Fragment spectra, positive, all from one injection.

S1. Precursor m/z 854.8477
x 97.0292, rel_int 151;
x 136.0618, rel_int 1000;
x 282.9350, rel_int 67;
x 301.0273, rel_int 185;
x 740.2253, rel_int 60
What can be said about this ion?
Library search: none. Formula: undetermined. Fragments with one fitting formula: 136.0618 C5H6N5+, 97.0292 C5H5O2+. Possible markers: 136.0618 (protonated adenine).

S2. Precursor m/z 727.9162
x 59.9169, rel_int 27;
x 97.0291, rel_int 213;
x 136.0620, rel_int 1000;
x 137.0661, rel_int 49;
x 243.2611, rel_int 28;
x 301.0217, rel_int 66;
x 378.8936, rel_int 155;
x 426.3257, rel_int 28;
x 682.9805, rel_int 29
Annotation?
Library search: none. Formula: undetermined. Fragments with one fitting formula: 136.0620 C5H6N5+, 97.0291 C5H5O2+. Possible markers: 136.0620 (protonated adenine).

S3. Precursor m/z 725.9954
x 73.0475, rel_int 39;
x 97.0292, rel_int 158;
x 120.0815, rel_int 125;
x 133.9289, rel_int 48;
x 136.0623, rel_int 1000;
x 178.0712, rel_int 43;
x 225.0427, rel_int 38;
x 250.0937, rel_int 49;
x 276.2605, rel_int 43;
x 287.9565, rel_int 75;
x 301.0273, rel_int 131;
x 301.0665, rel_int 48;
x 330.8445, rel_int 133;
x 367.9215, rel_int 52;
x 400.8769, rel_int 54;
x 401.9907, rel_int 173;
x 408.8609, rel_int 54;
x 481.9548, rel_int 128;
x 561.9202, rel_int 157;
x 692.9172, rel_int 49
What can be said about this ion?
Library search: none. Formula: undetermined. Fragments with one fitting formula: 97.0292 C5H5O2+.

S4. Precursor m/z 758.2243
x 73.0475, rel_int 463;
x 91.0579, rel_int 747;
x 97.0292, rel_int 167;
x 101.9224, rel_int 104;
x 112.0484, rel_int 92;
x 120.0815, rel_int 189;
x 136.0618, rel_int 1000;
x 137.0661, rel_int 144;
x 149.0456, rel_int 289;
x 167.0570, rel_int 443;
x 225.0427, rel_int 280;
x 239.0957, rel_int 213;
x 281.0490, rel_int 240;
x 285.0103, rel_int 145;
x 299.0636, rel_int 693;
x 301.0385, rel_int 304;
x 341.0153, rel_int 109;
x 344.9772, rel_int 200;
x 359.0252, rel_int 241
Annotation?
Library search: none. Formula: undetermined. Fragments with one fitting formula: 136.0618 C5H6N5+, 97.0292 C5H5O2+. Possible markers: 136.0618 (protonated adenine).

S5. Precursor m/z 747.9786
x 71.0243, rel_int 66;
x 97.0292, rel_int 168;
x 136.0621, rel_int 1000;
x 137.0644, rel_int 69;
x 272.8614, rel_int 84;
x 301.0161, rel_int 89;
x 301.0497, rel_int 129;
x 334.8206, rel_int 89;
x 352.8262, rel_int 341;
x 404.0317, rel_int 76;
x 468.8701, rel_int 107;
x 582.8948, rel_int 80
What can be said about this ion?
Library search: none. Formula: undetermined. Fragments with one fitting formula: 97.0292 C5H5O2+, 71.0243 C2H3N2O+.

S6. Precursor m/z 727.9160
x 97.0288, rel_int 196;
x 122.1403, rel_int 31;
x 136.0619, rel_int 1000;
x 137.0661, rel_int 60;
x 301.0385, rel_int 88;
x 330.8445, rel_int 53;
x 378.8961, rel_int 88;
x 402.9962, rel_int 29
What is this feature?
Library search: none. Formula: undetermined. Fragments with one fitting formula: 136.0619 C5H6N5+, 97.0288 C5H5O2+. Possible markers: 136.0619 (protonated adenine).

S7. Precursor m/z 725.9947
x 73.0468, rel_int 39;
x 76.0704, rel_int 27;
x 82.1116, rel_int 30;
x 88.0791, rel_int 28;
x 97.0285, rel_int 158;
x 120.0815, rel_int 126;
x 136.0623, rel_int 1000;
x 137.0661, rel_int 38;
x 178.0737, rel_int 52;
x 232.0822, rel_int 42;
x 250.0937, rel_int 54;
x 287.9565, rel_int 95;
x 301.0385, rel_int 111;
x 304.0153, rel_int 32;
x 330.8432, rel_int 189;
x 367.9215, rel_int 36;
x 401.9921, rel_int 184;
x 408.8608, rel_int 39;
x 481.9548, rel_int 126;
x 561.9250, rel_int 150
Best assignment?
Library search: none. Formula: undetermined. Fragments with one fitting formula: 97.0285 C5H5O2+.

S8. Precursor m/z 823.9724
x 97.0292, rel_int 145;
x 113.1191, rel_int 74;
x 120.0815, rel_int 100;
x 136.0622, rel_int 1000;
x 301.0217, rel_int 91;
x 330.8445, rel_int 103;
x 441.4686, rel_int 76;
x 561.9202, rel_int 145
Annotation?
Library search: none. Formula: undetermined. Fragments with one fitting formula: 97.0292 C5H5O2+.

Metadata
Study organism: Rattus norvegicus
Mass spectrometer: Thermo Q Exactive HF-X Orbitrap
Method: positive ion mode, reversed phase HSS T3
Sample: chromatography: Reversed phase; ACQUITY UPLC HSS T3 (100 x 2.1mm,1.8um); material: Rat H9C2 cell line
Study: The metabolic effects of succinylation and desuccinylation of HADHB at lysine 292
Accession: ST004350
